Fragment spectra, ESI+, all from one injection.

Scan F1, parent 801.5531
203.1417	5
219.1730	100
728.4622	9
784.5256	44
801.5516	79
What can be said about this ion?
Tentatively Irganox 3114, CC(C)(C)c1cc(Cn2c(=O)n(Cc3cc(C(C)(C)C)c(O)c(C(C)(C)C)c3)c(=O)n(Cc3cc(C(C)(C)C)c(O)c(C(C)(C)C)c3)c2=O)cc(C(C)(C)C)c1O (C48H69N3O6, [M+NH4]+). Likely class: Benzene and substituted derivatives. It comes off at 5.6 min.
Candidates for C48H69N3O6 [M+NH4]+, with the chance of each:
Irganox 3114, CC(C)(C)c1cc(Cn2c(=O)n(Cc3cc(C(C)(C)C)c(O)c(C(C)(C)C)c3)c(=O)n(Cc3cc(C(C)(C)C)c(O)c(C(C)(C)C)c3)c2=O)cc(C(C)(C)C)c1O 66%
other 34%
Peak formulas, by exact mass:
801.5516 precursor
784.5256 C48H70N3O6+ (loss of NH3)
728.4622 C44H62N3O6+ (loss of C4H11N)
219.1730 C15H23O+
203.1417 C14H19O+

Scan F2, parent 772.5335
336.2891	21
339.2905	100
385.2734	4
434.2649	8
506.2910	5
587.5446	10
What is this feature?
Best ion formula, uncertain: C45H75NO7P+. This scan alone may not settle the call. It comes off at 6.2 min.
Peak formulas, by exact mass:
434.2649 C21H41NO6P+
385.2734 C25H37O3+
339.2905 C21H39O3+
336.2891 C21H38NO2+

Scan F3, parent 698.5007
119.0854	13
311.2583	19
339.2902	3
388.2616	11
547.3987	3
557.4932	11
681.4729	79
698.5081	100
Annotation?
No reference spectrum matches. Ranked ion formulas (unconfirmed): C42H68NO7+ 0.46. Losses from the precursor: NH3 to 681.4729. By mass alone: 119.0854 C9H11+. It comes off at 6.2 min.

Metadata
Organism or sample type: Mus musculus
Study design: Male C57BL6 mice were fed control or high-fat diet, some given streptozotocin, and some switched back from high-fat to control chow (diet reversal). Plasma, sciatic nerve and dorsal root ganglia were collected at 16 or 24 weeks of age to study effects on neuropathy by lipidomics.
Sample: time: 24 weeks of age; material: sciatic nerve; treatment: high-fat diet, diet reversed to control; strain: C57BL/6
Study: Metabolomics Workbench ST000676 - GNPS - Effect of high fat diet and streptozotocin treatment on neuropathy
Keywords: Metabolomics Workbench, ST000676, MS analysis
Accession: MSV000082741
